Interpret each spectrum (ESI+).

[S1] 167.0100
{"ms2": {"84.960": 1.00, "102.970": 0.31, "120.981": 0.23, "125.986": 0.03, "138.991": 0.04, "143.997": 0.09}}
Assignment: Probably not a sample metabolite as such: calcium adduct ion, CaC3H8N2O2Na+. tR 8.9 min.

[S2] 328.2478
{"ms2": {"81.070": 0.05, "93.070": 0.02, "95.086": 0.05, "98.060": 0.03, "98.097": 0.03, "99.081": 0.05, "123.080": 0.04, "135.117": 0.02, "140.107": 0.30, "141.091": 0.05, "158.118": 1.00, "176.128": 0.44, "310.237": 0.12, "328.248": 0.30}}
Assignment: Mass differences fit H2O to 310.237. Fragment formulas: 310.237 C18H32NO3+, 176.128 C8H18NO3+, 158.118 C8H16NO2+, 141.091 C8H13O2+, 140.107 C8H14NO+, 99.081 C6H11O+. [M+H]+ of C18H33NO4; probably CC(C)CC1NC(=O)CCCCCCCC(C)OC(=O)CC1O or a near isomer. tR 8.9 min.
Chance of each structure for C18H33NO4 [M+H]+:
- CC(C)CC1NC(=O)CCCCCCCC(C)OC(=O)CC1O: 0.32
- none of these: 0.68

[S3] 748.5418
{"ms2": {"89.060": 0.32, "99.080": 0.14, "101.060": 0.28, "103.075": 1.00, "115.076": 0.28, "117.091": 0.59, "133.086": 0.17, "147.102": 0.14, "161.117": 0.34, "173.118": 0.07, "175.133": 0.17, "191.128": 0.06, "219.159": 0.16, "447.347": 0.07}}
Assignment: Likely formula C36H74O14 ([M+NH4]+, ion C36H78NO14+). tR 8.9 min.

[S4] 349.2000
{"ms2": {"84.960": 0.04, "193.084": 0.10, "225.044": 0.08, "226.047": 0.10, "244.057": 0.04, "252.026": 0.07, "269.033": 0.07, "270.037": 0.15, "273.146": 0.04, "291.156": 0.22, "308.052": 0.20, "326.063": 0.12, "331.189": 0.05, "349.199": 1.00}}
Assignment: Mass differences fit H2O to 331.189. Fragment formulas: 291.156 C15H24NaO4+, 193.084 C9H14NaO3+. Likely formula C18H30O5 ([M+Na]+, ion C18H30NaO5+). tR 8.9 min.

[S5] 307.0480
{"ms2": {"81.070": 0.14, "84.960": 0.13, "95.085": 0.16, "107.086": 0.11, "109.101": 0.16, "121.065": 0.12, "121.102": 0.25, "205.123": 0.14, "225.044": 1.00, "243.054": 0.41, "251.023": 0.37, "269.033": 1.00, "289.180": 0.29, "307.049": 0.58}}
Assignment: Reads as metal adduct ion. A better scan would help confirm this. tR 9.0 min.

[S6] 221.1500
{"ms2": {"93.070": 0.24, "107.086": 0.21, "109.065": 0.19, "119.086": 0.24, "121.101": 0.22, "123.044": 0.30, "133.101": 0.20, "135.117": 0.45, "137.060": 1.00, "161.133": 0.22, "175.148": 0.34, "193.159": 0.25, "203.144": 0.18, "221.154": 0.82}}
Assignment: Not annotated. tR 9.0 min.

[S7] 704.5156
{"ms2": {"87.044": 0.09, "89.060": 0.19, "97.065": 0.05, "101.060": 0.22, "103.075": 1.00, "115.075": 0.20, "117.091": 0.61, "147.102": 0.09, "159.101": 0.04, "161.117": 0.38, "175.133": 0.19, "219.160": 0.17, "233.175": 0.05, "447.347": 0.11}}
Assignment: Assigned ions: 161.117 C8H17O3+, 117.091 C6H13O2+, 115.075 C6H11O2+, 103.075 C5H11O2+, 101.060 C5H9O2+, 89.060 C4H9O2+. Likely formula C34H70O13 ([M+NH4]+, ion C34H74NO13+). tR 9.0 min.

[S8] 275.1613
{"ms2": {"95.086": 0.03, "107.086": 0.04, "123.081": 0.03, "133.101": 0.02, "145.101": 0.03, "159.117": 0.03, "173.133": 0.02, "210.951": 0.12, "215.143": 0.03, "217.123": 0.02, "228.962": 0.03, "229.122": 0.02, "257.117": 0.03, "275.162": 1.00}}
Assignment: Best ion formula, uncertain: C15H24NaO3+. Another ion of the same compound would help confirm this. tR 9.0 min.

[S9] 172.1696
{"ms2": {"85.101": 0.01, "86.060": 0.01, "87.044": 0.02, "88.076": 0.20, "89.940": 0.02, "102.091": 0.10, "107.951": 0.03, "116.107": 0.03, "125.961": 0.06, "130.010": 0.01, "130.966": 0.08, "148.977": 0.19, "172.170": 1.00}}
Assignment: Mass differences fit C4H8 to 116.107. Fragment formulas: 116.107 C6H14NO+, 102.091 C5H12NO+, 88.076 C4H10NO+. Likely formula C10H21NO ([M+H]+, ion C10H22NO+). tR 9.0 min.

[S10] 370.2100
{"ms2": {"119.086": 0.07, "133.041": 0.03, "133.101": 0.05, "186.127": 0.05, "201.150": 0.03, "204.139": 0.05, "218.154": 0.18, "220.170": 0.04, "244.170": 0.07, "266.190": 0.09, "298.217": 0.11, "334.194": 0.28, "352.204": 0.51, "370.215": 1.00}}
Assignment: Low-mass fragments fit 133.101 C10H13+, 119.086 C9H11+. tR 9.1 min.

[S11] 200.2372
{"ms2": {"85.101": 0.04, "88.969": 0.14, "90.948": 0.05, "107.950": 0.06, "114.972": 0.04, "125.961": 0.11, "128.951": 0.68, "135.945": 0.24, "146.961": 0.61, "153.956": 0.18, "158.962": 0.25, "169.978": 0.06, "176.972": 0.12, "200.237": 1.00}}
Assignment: Best ion formula, uncertain: C13H30N+. The call may need more than this one scan. Some main peaks are unassigned, so the spectrum may be mixed. tR 9.2 min.

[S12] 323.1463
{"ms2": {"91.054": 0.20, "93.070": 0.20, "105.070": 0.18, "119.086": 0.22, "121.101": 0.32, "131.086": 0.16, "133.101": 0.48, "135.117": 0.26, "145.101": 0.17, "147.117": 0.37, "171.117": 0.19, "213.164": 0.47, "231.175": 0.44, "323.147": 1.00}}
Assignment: Best ion formula, uncertain: C15H24NaO6+. A better scan would help confirm this. tR 9.2 min.

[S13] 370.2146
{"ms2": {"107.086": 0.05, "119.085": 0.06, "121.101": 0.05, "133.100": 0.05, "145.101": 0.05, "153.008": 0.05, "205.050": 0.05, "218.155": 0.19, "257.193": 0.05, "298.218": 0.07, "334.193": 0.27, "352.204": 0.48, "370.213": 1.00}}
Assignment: Mass differences fit H2O to 352.204, 2 H2O to 334.193. Best ion formula, uncertain: C20H33ClNO3+. A better scan would help confirm this. tR 9.2 min.

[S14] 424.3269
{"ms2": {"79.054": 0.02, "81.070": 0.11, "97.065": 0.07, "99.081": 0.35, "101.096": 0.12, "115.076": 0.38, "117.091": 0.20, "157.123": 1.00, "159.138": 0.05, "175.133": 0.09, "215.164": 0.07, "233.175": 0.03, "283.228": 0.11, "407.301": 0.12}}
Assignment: Mass differences fit NH3 to 407.301. Main product ions: 157.123 C9H17O2+, 117.091 C6H13O2+, 115.076 C6H11O2+, 99.081 C6H11O+. [M+NH4]+ of C21H42O7; best candidate, uncertain: C=CCOCC(C)OCC(C)OCC(C)OCC(C)OCC(C)OCC(C)O. tR 9.2 min.
Chance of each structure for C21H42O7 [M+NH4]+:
- C=CCOCC(C)OCC(C)OCC(C)OCC(C)OCC(C)OCC(C)O: 0.63
- none of these: 0.37

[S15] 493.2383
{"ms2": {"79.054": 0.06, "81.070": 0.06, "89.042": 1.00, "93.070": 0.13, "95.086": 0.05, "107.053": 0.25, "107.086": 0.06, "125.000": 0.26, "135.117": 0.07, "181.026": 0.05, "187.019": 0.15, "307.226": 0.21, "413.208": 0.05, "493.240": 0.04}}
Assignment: Low-mass fragments fit 135.117 C10H15+, 107.086 C8H11+, 95.086 C7H11+, 93.070 C7H9+, 81.070 C6H9+, 79.054 C6H7+. tR 9.2 min.

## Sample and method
Organism or sample type: Pseudo-nitzschia delicatissima
Mass spectrometer: Q-Exactive
Material: culture dissolved organic matter
Extract: filtered (DOM)
Title: Pseudonitzschia Metabolomes
